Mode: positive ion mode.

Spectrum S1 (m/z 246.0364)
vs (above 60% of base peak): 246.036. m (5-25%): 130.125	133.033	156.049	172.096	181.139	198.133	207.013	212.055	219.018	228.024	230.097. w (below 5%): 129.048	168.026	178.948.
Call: Ion formula C10H9NNaO5+; adduct and structure open. This ion alone may not settle the call. Eluted at 0.5 min.

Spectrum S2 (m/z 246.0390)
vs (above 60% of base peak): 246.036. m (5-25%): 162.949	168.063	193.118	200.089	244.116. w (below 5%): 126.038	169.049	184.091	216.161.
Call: Tentative composition C10H9NNaO5+. This ion alone may not settle the call. Eluted at 0.6 min.

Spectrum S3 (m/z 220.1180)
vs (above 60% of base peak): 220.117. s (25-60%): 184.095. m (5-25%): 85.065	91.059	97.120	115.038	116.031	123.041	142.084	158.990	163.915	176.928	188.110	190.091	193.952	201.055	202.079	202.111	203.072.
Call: Ion formula C9H18NO5+; adduct and structure open. Eluted at 0.8 min.

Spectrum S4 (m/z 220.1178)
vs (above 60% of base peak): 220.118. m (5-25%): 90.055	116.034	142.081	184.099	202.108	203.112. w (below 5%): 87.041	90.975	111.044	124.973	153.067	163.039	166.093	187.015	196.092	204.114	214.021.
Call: Ion formula C9H18NO5+; adduct and structure open. A better scan would help confirm this. Eluted at 0.8 min.

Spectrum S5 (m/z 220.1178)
vs (above 60% of base peak): 220.118 [C9H18NO5+ precursor]. s (25-60%): 90.054 [C3H8NO2+]. m (5-25%): 98.023 [C4H4NO2+]	124.074	160.098	184.100	202.107 [C9H16NO4+ (loss of H2O)]. w (below 5%): 87.063	90.033 [C6H4N+]	99.030	103.072	118.086 [C5H12NO2+]	132.101 [C6H14NO2+ (loss of C3H4O3)]	184.905	197.967	204.868	218.108.
Call: [M+H]+ of C9H17NO5, probably pantothenic acid, CC(C)(CO)C(O)C(=O)NCCC(=O)O. A better scan would help confirm this. Eluted at 0.8 min.
Possible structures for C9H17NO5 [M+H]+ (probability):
  pantothenic acid, CC(C)(CO)C(O)C(=O)NCCC(=O)O: 87%
  not listed: 13%

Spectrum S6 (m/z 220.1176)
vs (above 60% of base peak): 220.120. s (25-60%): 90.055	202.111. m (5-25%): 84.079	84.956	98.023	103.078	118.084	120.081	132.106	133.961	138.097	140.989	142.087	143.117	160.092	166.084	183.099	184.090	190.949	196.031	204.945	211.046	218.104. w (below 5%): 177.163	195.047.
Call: By mass alone: 142.087 C7H12NO2+, 120.081 C8H10N+, 90.055 C3H8NO2+. Eluted at 0.9 min.

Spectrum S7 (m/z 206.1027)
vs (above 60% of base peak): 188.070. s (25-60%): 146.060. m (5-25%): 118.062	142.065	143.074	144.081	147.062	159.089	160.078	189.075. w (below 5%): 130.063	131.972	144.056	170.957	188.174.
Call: No annotation. Eluted at 1.5 min.

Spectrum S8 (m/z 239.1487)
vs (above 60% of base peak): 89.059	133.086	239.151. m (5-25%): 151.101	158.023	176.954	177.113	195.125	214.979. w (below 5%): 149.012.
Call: Formula candidates: C10H23O6+, score 0.61. The first would be C10H22O6 as [M+H]+. By mass alone: 89.059 C4H9O2+. Eluted at 1.7 min.

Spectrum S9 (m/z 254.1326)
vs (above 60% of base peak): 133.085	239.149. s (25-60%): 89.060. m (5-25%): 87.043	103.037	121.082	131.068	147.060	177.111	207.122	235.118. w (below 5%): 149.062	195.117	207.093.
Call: By mass alone: 89.060 C4H9O2+, 87.043 C4H7O2+. Eluted at 1.8 min.

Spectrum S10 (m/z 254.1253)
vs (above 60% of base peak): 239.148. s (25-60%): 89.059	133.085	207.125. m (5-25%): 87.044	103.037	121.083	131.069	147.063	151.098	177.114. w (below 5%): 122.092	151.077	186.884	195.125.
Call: By mass alone: 89.059 C4H9O2+, 87.044 C4H7O2+. Eluted at 1.8 min.

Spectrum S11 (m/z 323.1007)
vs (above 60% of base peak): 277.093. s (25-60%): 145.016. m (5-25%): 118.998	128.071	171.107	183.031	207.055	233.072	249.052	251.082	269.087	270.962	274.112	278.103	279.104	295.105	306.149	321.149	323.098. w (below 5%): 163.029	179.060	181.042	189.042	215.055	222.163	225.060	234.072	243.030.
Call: Reads as metal adduct ion. Eluted at 1.8 min.

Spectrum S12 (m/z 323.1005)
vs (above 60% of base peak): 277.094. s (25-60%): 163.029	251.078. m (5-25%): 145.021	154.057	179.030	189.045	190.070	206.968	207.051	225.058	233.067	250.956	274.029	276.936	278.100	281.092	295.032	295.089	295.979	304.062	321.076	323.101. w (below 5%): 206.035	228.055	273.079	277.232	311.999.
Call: Reads as metal adduct ion. Eluted at 1.8 min.

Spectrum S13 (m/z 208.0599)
vs (above 60% of base peak): 162.054 [C9H8NO2+ (loss of CH2O2)]. m (5-25%): 107.061	134.060 [C8H8NO+ (loss of C2H2O3)]	148.046	151.113	163.063	169.063	173.133	178.043	184.940	186.020	190.047	192.131	192.211	208.062 [C10H10NO4+ precursor]. w (below 5%): 89.057	96.043	114.920	123.117	128.947	144.045	162.029	180.065 [C9H10NO3+ (loss of CO)]	191.048	198.994.
Call: Ion C10H10NO4+, likely [M+H]+ of C10H9NO4; structure open. A better scan would help confirm this. Eluted at 2.0 min.

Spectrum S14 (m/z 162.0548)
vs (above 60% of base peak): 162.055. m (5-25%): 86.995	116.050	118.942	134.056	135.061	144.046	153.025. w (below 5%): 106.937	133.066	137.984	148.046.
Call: Ion formula C9H8NO2+; adduct and structure open. Possibly formed in the source. Eluted at 2.0 min.

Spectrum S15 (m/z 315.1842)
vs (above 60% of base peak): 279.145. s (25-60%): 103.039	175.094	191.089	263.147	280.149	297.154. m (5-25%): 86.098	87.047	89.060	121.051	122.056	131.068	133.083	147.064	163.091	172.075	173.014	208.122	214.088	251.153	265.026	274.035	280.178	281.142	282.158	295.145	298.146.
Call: By mass alone: 103.039 C4H7O3+, 89.060 C4H9O2+. Eluted at 2.1 min.

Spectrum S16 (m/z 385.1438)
vs (above 60% of base peak): 237.058 [C12H13O3S+]. s (25-60%): 181.081 [C5H13N2O5+]	194.040 [C10H10O2S+•]	222.108	326.105 [C15H20NO5S+ (loss of C2H5NO)]	385.145 [C17H25N2O6S+ precursor]. m (5-25%): 150.896	161.037 [C5H9N2O2S+]	166.065 [C12H8N+]	175.074 [C11H11O2+]	179.022	191.016 [C10H7O2S+]	192.068	193.033	204.022	206.081 [C11H12NO3+]	207.100	208.153	213.071	221.062 [C12H13O2S+]	221.107 [C15H13N2+]	225.061 [C14H11NS+•]	225.087 [C10H13N2O4+]	227.075 [C11H15O3S+]	238.062	239.900	296.091	314.110.
Call: Tentative composition C17H25N2O6S+. A better scan would help confirm this. Eluted at 2.1 min.

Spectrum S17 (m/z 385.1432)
vs (above 60% of base peak): 237.058 [C12H13O3S+]	326.105 [C15H20NO5S+ (loss of C2H5NO)]	385.142 [C17H25N2O6S+ precursor]. s (25-60%): 181.087	194.039 [C10H10O2S+•]	314.106 [C14H20NO5S+ (loss of C3H5NO)]. m (5-25%): 178.063	179.017	181.017 [C5H9O5S+]	182.094	183.100 [C10H15O3+]	191.093	196.054 [C10H12O2S+•]	202.084	204.022	205.084 [C12H13O3+]	206.087	221.025 [C11H9O3S+]	222.113 [C12H16NO3+]	225.055	227.072	233.103 [C10H17O6+]	238.147	239.072 [C12H15O3S+]	264.123 [C14H18NO4+]	295.091 [C13H15N2O6+ (loss of C4H10S)]	315.096	326.073.
Call: Tentative composition C17H25N2O6S+. Eluted at 2.1 min.

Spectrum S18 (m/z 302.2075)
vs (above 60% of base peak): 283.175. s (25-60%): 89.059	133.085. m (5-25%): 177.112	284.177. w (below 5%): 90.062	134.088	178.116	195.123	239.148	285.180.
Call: Reads as magnesium adduct ion (MgC16H31O2Na+). Eluted at 2.1 min.

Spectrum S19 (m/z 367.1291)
vs (above 60% of base peak): 321.122 [C19H17N2O3+ (loss of CH2O2)]. m (5-25%): 145.017	207.053 [C10H9NO4+•]	233.066	251.083	277.099	322.131. w (below 5%): 99.081	165.062	181.037	189.939	221.072	224.066	225.065	226.996	234.070	252.080	295.103	296.113	321.738	323.120	327.087	353.001	359.244	365.163	365.191.
Call: Ion C20H19N2O5+, likely [M+H]+ of C20H18N2O5; structure open. A better scan would help confirm this. Eluted at 2.1 min.

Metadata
Organism or sample type: Homo sapiens
Mass spectrometer: maXis
Study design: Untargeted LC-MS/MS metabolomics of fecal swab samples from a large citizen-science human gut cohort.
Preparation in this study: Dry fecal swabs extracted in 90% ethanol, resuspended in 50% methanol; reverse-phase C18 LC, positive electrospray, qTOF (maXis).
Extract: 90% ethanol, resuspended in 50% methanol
Clinical group: healthy
Material: feces
Data set: AmericanGut3K dataset
Tags: Fecal
Repository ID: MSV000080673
